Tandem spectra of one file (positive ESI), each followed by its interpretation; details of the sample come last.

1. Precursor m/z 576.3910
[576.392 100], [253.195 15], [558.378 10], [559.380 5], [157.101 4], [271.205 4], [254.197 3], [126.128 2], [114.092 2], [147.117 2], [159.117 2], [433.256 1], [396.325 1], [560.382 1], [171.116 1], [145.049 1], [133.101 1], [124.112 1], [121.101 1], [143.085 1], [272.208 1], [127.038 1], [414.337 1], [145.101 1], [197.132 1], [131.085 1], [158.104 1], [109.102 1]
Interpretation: [M+H]+ of C33H53NO7; a weak lead is 3beta-{O-glucopyranosyloxy}-22alphaN-spirosol-5-ene, CC1CCC2(NC1)OC1CC3C4CC=C5CC(OC6OC(CO)C(O)C(O)C6O)CCC5(C)C4CCC3(C)C1C2C or something close to it. (p = 0.51). It comes off at 204 s.
Structure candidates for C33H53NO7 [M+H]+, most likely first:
- 3beta-{O-glucopyranosyloxy}-22alphaN-spirosol-5-ene, CC1CCC2(NC1)OC1CC3C4CC=C5CC(OC6OC(CO)C(O)C(O)C6O)CCC5(C)C4CCC3(C)C1C2C, p=51%
- something else, p=49%

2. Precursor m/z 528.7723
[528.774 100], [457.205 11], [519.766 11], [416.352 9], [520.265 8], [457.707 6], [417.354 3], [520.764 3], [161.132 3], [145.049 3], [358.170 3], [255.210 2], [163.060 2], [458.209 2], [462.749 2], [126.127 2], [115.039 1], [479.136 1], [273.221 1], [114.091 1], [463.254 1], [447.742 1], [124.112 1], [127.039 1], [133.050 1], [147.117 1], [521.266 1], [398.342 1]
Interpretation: By mass alone: 161.132 C12H17+, 147.117 C11H15+, 126.127 C8H16N+, 124.112 C8H14N+, 115.039 C5H7O3+. It comes off at 207 s.

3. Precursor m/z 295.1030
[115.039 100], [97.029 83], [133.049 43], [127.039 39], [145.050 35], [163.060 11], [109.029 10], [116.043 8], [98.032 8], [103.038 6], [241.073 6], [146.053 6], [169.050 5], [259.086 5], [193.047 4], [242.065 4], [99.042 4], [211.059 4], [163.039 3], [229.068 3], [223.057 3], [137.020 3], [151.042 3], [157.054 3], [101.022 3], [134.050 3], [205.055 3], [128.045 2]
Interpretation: Fragments: 133.049 C5H9O4+, 127.039 C6H7O3+, 115.039 C5H7O3+, 97.029 C5H5O2+. Ion C11H19O9+, likely [M+H]+ of C11H18O9; structure open. (p = 0.82). It comes off at 208 s.
Structure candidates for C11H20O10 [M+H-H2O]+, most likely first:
- Vicianose, OC1COC(OCC2OC(O)C(O)C(O)C2O)C(O)C1O, p=12%
- something else, p=88%

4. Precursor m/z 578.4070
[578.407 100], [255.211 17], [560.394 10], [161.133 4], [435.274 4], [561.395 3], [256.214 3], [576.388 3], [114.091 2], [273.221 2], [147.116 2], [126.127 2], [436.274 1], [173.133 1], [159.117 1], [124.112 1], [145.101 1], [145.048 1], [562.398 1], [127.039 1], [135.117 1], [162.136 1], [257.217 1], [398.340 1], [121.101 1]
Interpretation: Ion C33H56NO7+, likely [M+H]+ of C33H55NO7; structure open. Class: Steroids and steroid derivatives. This scan alone may not settle the call. (p = 0.82). It comes off at 212 s.
Structure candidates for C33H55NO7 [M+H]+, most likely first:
- CC1CCC2(NC1)OC1CC3C4CCC5CC(OC6OC(CO)C(O)C(O)C6O)CCC5(C)C4CCC3(C)C1C2C, p=45%
- something else, p=55%

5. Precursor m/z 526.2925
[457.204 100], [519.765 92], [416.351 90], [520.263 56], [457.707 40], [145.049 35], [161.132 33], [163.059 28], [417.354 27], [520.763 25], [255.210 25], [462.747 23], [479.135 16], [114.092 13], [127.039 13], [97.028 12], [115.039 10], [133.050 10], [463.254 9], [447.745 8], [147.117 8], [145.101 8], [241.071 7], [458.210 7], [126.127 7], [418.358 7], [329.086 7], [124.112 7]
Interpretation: By mass alone: 147.117 C11H15+, 126.127 C8H16N+, 124.112 C8H14N+, 115.039 C5H7O3+. It comes off at 212 s.

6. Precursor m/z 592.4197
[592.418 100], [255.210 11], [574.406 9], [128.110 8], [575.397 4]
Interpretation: Ion C34H58NO7+, likely [M+H]+ of C34H57NO7; structure open. Class: Steroids and steroid derivatives. (p = 0.80). It comes off at 219 s.

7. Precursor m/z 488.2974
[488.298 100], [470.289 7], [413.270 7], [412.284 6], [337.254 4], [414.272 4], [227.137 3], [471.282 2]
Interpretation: [M+Na]+ of C26H43NO6; best candidate, uncertain: glycocholic acid, CC(CCC(=O)NCC(=O)O)C1CCC2C3C(O)CC4CC(O)CCC4(C)C3CC(O)C12C. Class: Steroids and steroid derivatives. (p = 0.58). It comes off at 249 s.
Structure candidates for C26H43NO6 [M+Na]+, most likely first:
- glycocholic acid, CC(CCC(=O)NCC(=O)O)C1CCC2C3C(O)CC4CC(O)CCC4(C)C3CC(O)C12C, p=58%
- CC(CCC(=O)NCC(=O)O)C1CCC2C3CC(O)C4CC(O)CCC4(C)C3CC(O)C12C, p=4%
- something else, p=38%

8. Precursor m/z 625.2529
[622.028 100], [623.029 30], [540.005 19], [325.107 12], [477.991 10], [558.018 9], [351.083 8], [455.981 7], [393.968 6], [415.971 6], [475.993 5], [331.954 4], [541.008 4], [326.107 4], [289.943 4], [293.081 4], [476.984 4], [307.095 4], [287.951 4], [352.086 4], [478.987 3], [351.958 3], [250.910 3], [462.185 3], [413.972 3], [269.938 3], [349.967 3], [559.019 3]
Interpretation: Best ion formula, uncertain: C36H37N2O8+. Some main peaks are unassigned, so the spectrum may be mixed. It comes off at 258 s.

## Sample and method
Source: Solanum lycopersicum
MS platform: maXis
Material: petiole
Method: maXis QTOF, C18, positive mode
Data set: 3D Nightshade MaXis
